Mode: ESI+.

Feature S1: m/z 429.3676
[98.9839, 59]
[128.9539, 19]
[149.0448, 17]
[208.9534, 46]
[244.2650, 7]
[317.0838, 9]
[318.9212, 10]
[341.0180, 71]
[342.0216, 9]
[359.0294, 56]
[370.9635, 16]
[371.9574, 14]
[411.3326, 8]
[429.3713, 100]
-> Reads as siloxane background ion. Estimated probability 0.95. Elutes at 33.4 min.

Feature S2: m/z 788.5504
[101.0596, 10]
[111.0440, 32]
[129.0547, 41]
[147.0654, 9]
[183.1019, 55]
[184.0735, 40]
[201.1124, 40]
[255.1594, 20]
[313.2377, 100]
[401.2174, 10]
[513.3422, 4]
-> Small ions: 147.0654 C6H11O4+, 129.0547 C6H9O3+, 111.0440 C6H7O2+, 101.0596 C5H9O2+. No confident formula. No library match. Elutes at 33.5 min.

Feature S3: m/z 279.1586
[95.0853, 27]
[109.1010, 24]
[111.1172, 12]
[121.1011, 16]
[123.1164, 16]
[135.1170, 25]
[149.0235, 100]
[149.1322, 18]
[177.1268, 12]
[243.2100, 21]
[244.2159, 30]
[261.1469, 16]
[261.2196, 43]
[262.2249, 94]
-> Ion C16H23O4+, likely [M+H]+ of C16H22O4; structure open. Elutes at 33.6 min.

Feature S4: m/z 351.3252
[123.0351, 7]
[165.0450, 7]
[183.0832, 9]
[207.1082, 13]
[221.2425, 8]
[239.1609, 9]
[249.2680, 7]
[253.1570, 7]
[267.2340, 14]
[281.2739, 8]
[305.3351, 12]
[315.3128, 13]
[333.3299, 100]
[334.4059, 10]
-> Ion formula probably C23H43O2+. This scan alone may not settle the call. Some main peaks are unassigned, so the spectrum may be mixed. Elutes at 33.7 min.

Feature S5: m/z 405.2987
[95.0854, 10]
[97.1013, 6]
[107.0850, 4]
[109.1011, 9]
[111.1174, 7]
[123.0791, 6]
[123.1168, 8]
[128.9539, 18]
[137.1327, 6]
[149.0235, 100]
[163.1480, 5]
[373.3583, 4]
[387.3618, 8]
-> Ion formula probably C25H41O4+. Likely class: Benzene and substituted derivatives. Estimated probability 0.69. Elutes at 34.1 min.
Peaks:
  163.1480 C12H19+
  149.0235 C8H5O3+
  137.1327 C10H17+
  123.1168 C9H15+
  111.1174 C8H15+
  109.1011 C8H13+
  107.0850 C8H11+
  97.1013 C7H13+
  95.0854 C7H11+

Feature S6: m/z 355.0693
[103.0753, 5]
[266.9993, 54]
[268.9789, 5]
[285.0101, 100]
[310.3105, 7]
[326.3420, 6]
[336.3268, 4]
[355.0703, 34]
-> Reads as siloxane background ion. Estimated probability 0.95. Elutes at 34.1 min.

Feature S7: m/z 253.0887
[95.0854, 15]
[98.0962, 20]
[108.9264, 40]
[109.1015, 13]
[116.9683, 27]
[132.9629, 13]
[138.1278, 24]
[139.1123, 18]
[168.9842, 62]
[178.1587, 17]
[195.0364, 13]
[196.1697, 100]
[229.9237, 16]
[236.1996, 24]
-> Small ions: 139.1123 C9H15O+, 109.1015 C8H13+, 95.0854 C7H11+. No confident formula. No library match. Elutes at 34.3 min.

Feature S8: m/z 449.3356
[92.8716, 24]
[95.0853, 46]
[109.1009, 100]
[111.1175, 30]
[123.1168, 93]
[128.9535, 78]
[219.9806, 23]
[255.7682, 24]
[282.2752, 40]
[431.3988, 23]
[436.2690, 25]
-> Ion formula probably C26H45N2O4+. Estimated probability 0.71. Elutes at 34.6 min.
Peaks:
  123.1168 C9H15+
  111.1175 C8H15+
  109.1009 C8H13+
  95.0853 C7H11+

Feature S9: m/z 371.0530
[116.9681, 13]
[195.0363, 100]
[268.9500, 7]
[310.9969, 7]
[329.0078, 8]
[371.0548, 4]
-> Reads as metal adduct ion. Estimated probability 0.78. Elutes at 34.6 min.

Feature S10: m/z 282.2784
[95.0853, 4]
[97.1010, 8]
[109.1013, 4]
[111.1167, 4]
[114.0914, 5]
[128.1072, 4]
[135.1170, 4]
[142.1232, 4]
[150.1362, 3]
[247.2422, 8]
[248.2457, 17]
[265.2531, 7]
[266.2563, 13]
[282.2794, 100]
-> Ion formula C18H36NO+; adduct and structure open. Estimated probability 0.91. Elutes at 34.9 min.
Peaks:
  282.2794 precursor
  265.2531 C18H33O+ (loss of NH3)
  247.2422 C18H31+ (loss of H2O + NH3)
  142.1232 C8H16NO+ (loss of C10H20)
  135.1170 C10H15+ (loss of C8H21NO)
  128.1072 C7H14NO+ (loss of C11H22)
  114.0914 C6H12NO+ (loss of C12H24)
  111.1167 C8H15+ (loss of C10H21NO)
  109.1013 C8H13+ (loss of C10H23NO)
  97.1010 C7H13+ (loss of C11H23NO)
  95.0853 C7H11+ (loss of C11H25NO)

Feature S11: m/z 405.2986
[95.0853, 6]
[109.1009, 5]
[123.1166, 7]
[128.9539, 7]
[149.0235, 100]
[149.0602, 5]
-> Ion formula probably C25H41O4+. Estimated probability 0.69. Elutes at 35.1 min.
Peaks:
  149.0602 C9H9O2+
  149.0235 C8H5O3+
  123.1166 C9H15+
  109.1009 C8H13+
  95.0853 C7H11+

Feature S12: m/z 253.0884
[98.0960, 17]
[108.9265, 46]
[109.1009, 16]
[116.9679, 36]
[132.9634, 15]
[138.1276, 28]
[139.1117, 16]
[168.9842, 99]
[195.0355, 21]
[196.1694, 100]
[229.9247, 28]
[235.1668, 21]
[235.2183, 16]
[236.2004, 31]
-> Small ions: 139.1117 C9H15O+, 109.1009 C8H13+. No confident formula. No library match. Elutes at 35.5 min.

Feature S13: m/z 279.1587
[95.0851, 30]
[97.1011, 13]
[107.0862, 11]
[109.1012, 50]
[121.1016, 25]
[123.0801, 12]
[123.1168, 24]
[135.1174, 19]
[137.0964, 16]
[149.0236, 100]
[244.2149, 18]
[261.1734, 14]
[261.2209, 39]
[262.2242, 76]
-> Ion C16H23O4+, likely [M+H]+ of C16H22O4; structure open. This scan alone may not settle the call. Estimated probability 0.87. Elutes at 35.7 min.
Structure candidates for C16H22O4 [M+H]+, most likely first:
  27% Dibutyl phthalate, CCCCOC(=O)c1ccccc1C(=O)OCCCC
  3% Octyl hydrogen phthalate, CCCCCCCCOC(=O)c1ccccc1C(=O)O
  70% something else
Peaks:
  149.0236 C8H5O3+ (loss of C8H18O)
  137.0964 C9H13O+ (loss of C7H10O3)
  135.1174 C10H15+ (loss of C6H8O4)
  123.1168 C9H15+ (loss of C7H8O4)
  123.0801 C8H11O+ (loss of C8H12O3)
  121.1016 C9H13+ (loss of C7H10O4)
  109.1012 C8H13+ (loss of C8H10O4)
  107.0862 C8H11+ (loss of C8H12O4)
  97.1011 C7H13+ (loss of C9H10O4)
  95.0851 C7H11+ (loss of C9H12O4)

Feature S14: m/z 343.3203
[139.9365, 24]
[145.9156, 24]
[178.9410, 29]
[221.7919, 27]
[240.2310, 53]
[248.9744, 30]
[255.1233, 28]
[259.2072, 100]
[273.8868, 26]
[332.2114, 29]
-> Ion formula probably C21H43O3+. This scan alone may not settle the call. Elutes at 35.8 min.

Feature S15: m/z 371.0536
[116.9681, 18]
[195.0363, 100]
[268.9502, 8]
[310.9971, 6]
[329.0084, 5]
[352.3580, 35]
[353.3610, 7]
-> Reads as metal adduct ion. Estimated probability 0.78. Elutes at 35.9 min.

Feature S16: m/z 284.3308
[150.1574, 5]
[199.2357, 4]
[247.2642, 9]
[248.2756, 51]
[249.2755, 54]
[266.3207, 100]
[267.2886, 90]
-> Ion formula probably C19H42N+. This scan alone may not settle the call. Some main peaks are unassigned, so the spectrum may be mixed. Elutes at 36.2 min.

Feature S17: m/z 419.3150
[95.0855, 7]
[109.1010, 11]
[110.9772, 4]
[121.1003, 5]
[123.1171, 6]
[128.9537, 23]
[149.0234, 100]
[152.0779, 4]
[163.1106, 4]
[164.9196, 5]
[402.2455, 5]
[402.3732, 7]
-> Ion C26H43O4+, likely [M+H]+ of C26H42O4; structure open. Likely class: Benzene and substituted derivatives. This scan alone may not settle the call. Estimated probability 0.75. Elutes at 36.4 min.
Structure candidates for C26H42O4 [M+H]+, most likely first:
  20% Diisononyl phthalate, CC(C)CCCCCCOC(=O)c1ccccc1C(=O)OCCCCCCC(C)C
  5% Octyl decyl phthalate, CCCCCCCCCCOC(=O)c1ccccc1C(=O)OCCCCCCCC
  3% Dinonyl phthalate, CCCCCCCCCOC(=O)c1ccccc1C(=O)OCCCCCCCCC
  3% 1-O-dodecyl 2-O-(4-methylpentyl) benzene-1,2-dicarboxylate, CCCCCCCCCCCCOC(=O)c1ccccc1C(=O)OCCCC(C)C
  3% Di(2-nonyl) phthalate, CCCCCCCC(C)OC(=O)c1ccccc1C(=O)OC(C)CCCCCCC
  66% something else
Peaks:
  149.0234 C8H5O3+
  123.1171 C9H15+
  109.1010 C8H13+
  95.0855 C7H11+

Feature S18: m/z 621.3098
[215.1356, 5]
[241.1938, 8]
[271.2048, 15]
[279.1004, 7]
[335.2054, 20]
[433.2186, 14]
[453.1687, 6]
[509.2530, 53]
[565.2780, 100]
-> Ion formula C33H51O7P2+; adduct and structure open. This scan alone may not settle the call. Elutes at 36.6 min.

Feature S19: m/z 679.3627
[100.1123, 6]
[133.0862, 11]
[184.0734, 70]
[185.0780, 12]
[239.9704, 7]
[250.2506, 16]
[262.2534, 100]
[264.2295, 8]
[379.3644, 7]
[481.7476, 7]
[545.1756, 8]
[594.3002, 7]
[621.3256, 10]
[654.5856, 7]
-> Small ions: 133.0862 C6H13O3+, 100.1123 C6H14N+. No confident formula. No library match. Elutes at 36.6 min.

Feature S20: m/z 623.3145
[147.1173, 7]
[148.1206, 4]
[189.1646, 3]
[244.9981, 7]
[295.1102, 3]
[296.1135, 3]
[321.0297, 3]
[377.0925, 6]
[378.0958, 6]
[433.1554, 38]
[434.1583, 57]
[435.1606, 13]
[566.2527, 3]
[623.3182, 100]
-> Ion formula probably C33H51O7P2+. What was isolated is the M+2 isotope of that ion. Elutes at 36.8 min.

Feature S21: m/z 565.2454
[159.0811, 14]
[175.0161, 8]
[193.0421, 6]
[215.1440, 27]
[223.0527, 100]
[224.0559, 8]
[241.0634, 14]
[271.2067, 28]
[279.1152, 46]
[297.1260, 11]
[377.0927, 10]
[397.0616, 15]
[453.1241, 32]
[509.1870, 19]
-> Ion formula probably C29H43O7P2+. Estimated probability 0.58. Elutes at 36.8 min.
Peaks:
  509.1870 C25H35O7P2+ (loss of C4H8)
  453.1241 C21H27O7P2+ (loss of C8H16)
  397.0616 C17H19O7P2+ (loss of C12H24)
  377.0927 C15H23O7P2+ (loss of C14H20)
  297.1260 C15H22O4P+
  279.1152 C15H20O3P+
  271.2067 C19H27O+
  241.0634 C11H14O4P+
  223.0527 C11H12O3P+
  215.1440 C15H19O+
  175.0161 C6H8O4P+
  159.0811 C11H11O+

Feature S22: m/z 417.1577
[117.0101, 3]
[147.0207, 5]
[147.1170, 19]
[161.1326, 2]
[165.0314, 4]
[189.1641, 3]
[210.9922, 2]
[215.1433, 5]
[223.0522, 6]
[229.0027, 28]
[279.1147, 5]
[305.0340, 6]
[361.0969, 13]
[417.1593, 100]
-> Ion C19H31O6P2+, likely [M+H]+ of C19H30O6P2; structure open. Estimated probability 0.81. Elutes at 37.6 min.
Structure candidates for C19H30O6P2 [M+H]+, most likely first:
  56% CC(C)(C)c1ccc(OP2OCC3(COP(O)OC3)CO2)c(C(C)(C)C)c1
  44% something else
Peaks:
  417.1593 precursor
  361.0969 C15H23O6P2+ (loss of C4H8)
  305.0340 C11H15O6P2+ (loss of C8H16)
  279.1147 C15H20O3P+ (loss of C4H11O3P)
  229.0027 C5H11O6P2+ (loss of C14H20)
  223.0522 C11H12O3P+ (loss of C8H19O3P)
  215.1433 C15H19O+
  210.9922 C5H9O5P2+
  189.1641 C14H21+
  161.1326 C12H17+
  147.1170 C11H15+
  147.0207 C5H8O3P+

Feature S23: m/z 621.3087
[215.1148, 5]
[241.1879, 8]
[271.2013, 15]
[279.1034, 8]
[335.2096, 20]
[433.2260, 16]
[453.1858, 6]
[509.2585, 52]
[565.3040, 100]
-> Ion formula C33H51O7P2+; adduct and structure open. This scan alone may not settle the call. Some main peaks are unassigned, so the spectrum may be mixed. Elutes at 37.7 min.

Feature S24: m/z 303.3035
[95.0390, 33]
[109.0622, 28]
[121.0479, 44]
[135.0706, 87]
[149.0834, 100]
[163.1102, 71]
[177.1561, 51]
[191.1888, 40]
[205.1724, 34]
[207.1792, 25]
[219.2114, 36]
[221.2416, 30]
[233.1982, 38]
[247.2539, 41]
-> Ion formula C22H39+; adduct and structure open. This scan alone may not settle the call. Some main peaks are unassigned, so the spectrum may be mixed. Elutes at 37.8 min.

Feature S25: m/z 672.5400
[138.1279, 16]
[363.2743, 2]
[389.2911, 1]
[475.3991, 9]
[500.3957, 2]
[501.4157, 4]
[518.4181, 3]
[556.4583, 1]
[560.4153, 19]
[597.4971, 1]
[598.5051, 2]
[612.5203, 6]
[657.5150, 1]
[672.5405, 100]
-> Mass differences fit C2H4O2 to 612.5203. Tentative formulas, best first: C38H74NO8+ 0.70. The first would be C38H73NO8 as [M+H]+. If C38H74NO8+: fragments: 612.5203 C36H70NO6+, 598.5051 C35H68NO6+, 560.4153 C30H58NO8+, 556.4583 C32H62NO6+, 501.4157 C29H57O6+, 500.3957 C28H54NO6+, 475.3991 C27H55O6+, 389.2911 C21H41O6+, 363.2743 C19H39O6+, 138.1279 C9H16N+. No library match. Elutes at 38.0 min.

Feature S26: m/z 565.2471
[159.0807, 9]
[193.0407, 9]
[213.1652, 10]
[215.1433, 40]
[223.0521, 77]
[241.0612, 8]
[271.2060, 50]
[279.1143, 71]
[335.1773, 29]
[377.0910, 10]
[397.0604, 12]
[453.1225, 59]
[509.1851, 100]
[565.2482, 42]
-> Ion formula probably C29H43O7P2+. Estimated probability 0.58. Elutes at 38.0 min.
Peaks:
  565.2482 precursor
  509.1851 C25H35O7P2+ (loss of C4H8)
  453.1225 C21H27O7P2+ (loss of C8H16)
  397.0604 C17H19O7P2+ (loss of C12H24)
  377.0910 C15H23O7P2+ (loss of C14H20)
  335.1773 C19H28O3P+
  279.1143 C15H20O3P+
  271.2060 C19H27O+
  223.0521 C11H12O3P+
  215.1433 C15H19O+
  159.0807 C11H11O+

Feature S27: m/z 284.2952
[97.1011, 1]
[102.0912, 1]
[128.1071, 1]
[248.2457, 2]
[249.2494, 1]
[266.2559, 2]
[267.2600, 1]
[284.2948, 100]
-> Ion formula probably C18H38NO+. This scan alone may not settle the call. Elutes at 38.3 min.

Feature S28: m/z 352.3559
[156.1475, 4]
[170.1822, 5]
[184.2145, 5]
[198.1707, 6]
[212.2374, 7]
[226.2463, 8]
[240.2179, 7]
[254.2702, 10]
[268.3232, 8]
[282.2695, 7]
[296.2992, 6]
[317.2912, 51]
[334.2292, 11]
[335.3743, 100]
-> Ion formula C23H46NO+; adduct and structure open. This scan alone may not settle the call. Some main peaks are unassigned, so the spectrum may be mixed. Elutes at 38.6 min.

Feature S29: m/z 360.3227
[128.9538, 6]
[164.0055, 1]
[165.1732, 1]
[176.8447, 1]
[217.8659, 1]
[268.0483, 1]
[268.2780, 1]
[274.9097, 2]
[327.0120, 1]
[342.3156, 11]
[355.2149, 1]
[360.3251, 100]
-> Ion formula C22H43NNaO+; adduct and structure open. This ion alone may not settle the call. Elutes at 38.6 min.

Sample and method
Organism or sample type: Homo sapiens
MS platform: LTQ Orbitrap Velos
Treatment: MERS-CoV delta4b mutant infection
Time: 12 hours
Material: Calu-3 2B4 cells
Method: lipidomics, positive mode
Data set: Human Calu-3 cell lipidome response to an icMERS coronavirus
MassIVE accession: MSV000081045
